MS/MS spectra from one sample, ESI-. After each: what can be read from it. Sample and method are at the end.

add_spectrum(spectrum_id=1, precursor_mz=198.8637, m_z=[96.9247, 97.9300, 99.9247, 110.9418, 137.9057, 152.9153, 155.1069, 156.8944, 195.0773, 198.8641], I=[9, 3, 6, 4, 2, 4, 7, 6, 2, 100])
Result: Reads as inorganic or metal-containing ion. The spectrum may be mixed. Observed at 5.2 min. Collision energy 21.5.

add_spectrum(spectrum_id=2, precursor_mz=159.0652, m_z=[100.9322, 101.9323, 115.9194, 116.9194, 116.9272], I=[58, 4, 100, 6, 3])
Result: Reads as inorganic or metal-containing ion. The spectrum may be mixed. Observed at 5.0 min. Collision energy 21.5.

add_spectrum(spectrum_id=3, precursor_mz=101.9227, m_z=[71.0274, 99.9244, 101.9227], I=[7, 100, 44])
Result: Reads as inorganic or metal-containing ion. The spectrum may be mixed. Observed at 5.0 min. Collision energy 21.5.

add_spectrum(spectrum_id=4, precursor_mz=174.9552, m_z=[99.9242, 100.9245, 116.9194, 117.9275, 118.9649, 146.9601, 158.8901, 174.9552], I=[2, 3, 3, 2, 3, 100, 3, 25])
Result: Reads as inorganic or metal-containing ion. Observed at 5.1 min. Collision energy 21.5.

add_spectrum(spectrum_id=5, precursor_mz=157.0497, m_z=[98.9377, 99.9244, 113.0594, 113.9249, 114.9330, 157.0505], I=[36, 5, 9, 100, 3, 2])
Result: Reads as inorganic or metal-containing ion. The spectrum may be mixed. Observed at 5.1 min. Collision energy 21.5.

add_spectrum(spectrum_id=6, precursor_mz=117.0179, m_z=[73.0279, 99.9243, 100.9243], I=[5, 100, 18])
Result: Reads as inorganic or metal-containing ion. The spectrum may be mixed. Observed at 5.1 min. Collision energy 21.5.

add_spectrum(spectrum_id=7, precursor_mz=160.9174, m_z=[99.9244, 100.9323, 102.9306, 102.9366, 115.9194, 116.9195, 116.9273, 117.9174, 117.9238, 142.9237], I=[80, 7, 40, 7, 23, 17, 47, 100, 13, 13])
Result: Reads as inorganic or metal-containing ion. The spectrum may be mixed. Observed at 5.2 min. Collision energy 21.5.

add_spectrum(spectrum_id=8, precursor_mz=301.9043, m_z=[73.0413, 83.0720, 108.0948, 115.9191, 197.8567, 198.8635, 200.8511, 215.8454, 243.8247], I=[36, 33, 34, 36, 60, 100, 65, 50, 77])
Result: Reads as inorganic or metal-containing ion. Observed at 5.1 min. Collision energy 21.5.

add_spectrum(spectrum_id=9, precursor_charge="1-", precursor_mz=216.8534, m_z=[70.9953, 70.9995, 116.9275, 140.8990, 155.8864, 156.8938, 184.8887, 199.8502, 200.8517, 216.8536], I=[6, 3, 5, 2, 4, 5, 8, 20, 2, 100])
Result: Reads as inorganic or metal-containing ion. Observed at 5.2 min. Collision energy 21.5.

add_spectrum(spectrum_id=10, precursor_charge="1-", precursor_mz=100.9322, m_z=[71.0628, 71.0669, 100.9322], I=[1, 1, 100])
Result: Reads as inorganic or metal-containing ion. A better scan would help confirm this. Observed at 5.2 min. Collision energy 21.5.

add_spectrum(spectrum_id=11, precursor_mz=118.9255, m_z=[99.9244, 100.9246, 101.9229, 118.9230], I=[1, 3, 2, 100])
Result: Reads as inorganic or metal-containing ion. Observed at 5.1 min. Collision energy 21.5.

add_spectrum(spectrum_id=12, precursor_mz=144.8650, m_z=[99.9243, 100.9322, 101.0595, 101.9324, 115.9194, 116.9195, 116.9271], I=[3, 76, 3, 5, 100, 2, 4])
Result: Reads as inorganic or metal-containing ion. The spectrum may be mixed. Observed at 5.1 min. Collision energy 21.5.

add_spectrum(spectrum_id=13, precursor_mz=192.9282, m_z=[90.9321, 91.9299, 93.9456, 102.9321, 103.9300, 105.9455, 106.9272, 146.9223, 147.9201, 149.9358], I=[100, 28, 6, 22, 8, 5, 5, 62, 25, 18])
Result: Reads as inorganic or metal-containing ion. Observed at 5.1 min. Collision energy 21.5.

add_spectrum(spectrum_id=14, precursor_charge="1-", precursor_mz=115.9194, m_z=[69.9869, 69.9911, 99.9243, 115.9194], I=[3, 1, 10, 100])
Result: Reads as inorganic or metal-containing ion. A better scan would help confirm this. Observed at 5.1 min. Collision energy 21.5.

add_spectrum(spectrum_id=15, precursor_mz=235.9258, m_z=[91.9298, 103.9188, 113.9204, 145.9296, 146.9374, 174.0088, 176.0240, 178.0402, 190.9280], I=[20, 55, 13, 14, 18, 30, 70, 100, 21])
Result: Reads as inorganic or metal-containing ion. Observed at 5.1 min. Collision energy 21.5.

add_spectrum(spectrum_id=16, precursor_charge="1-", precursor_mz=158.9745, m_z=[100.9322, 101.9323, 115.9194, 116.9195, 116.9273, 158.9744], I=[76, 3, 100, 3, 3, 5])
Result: Reads as inorganic or metal-containing ion. Observed at 5.1 min. Collision energy 21.5.

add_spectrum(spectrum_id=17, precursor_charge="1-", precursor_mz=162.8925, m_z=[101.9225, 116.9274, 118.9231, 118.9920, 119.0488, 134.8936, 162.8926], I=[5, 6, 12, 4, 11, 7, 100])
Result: Reads as inorganic or metal-containing ion. A better scan would help confirm this. Observed at 5.1 min. Collision energy 21.5.

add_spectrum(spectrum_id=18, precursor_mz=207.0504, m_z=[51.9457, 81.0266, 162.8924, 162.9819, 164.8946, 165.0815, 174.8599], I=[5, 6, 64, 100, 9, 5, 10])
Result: Reads as inorganic or metal-containing ion. The spectrum may be mixed. Observed at 5.1 min. Collision energy 21.5.

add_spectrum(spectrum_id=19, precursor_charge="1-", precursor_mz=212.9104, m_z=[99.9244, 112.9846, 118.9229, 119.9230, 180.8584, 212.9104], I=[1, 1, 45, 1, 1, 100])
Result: Reads as inorganic or metal-containing ion. Observed at 5.2 min. Collision energy 21.5.

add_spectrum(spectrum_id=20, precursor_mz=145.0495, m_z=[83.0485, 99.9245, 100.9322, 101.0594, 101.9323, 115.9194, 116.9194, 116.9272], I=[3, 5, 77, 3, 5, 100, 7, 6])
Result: Reads as inorganic or metal-containing ion. The spectrum may be mixed. Observed at 5.1 min. Collision energy 21.5.

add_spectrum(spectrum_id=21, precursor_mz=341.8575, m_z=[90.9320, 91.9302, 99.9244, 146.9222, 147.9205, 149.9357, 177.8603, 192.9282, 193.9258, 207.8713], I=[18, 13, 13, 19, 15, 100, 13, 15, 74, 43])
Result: Reads as inorganic or metal-containing ion. Observed at 5.2 min. Collision energy 21.5.

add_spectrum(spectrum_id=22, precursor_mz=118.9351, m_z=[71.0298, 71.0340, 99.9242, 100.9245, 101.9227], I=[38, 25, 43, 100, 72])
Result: Reads as inorganic or metal-containing ion. A better scan would help confirm this. The spectrum may be mixed. Observed at 5.1 min. Collision energy 21.5.

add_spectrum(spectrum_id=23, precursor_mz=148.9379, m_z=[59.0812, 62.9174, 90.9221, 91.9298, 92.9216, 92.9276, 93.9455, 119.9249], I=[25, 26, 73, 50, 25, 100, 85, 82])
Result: Reads as inorganic or metal-containing ion. The spectrum may be mixed. Observed at 5.1 min. Collision energy 21.5.

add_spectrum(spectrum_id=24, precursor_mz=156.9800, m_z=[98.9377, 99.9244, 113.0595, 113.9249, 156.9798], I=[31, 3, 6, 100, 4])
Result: Reads as inorganic or metal-containing ion. Observed at 5.2 min. Collision energy 21.5.

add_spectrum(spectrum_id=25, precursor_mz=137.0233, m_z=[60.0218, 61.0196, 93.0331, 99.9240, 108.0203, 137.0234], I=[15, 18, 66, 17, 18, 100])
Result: Losses from the precursor: CO2 to 93.0331. Formula: undetermined. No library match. The spectrum may be mixed. Observed at 5.1 min. Collision energy 21.5.

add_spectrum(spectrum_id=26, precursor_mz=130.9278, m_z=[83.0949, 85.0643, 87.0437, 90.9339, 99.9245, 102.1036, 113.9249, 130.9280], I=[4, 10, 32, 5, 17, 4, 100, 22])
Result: Reads as inorganic or metal-containing ion. Observed at 5.1 min. Collision energy 21.5.

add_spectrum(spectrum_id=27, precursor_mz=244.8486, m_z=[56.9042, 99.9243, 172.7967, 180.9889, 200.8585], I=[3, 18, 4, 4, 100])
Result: Reads as inorganic or metal-containing ion. A better scan would help confirm this. Observed at 5.2 min. Collision energy 21.5.

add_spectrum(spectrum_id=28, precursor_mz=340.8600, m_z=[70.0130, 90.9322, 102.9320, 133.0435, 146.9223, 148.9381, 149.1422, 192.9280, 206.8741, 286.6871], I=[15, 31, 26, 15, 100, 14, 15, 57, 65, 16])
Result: Reads as inorganic or metal-containing ion. Observed at 5.1 min. Collision energy 21.5.

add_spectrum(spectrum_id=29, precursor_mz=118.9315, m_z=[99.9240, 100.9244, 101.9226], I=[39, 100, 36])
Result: Reads as inorganic or metal-containing ion. The spectrum may be mixed. Observed at 5.1 min. Collision energy 21.5.

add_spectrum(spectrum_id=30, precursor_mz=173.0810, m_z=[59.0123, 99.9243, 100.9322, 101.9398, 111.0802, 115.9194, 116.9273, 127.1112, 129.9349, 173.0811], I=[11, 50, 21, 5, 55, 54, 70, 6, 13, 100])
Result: Reads as inorganic or metal-containing ion. Observed at 5.1 min. Collision energy 21.5.

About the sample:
Species: Solanum lycopersicum
Instrument: Thermo Q Exactive Plus Orbitrap
Preparation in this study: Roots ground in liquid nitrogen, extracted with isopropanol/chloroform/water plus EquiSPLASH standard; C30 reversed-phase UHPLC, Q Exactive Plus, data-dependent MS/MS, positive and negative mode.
This injection: extract: isopropanol/chloroform/methanol lipid extraction; material: roots; method: C30 reversed phase, negative mode; strain: Moneymaker; treatment: control (no waterlogging)
Project: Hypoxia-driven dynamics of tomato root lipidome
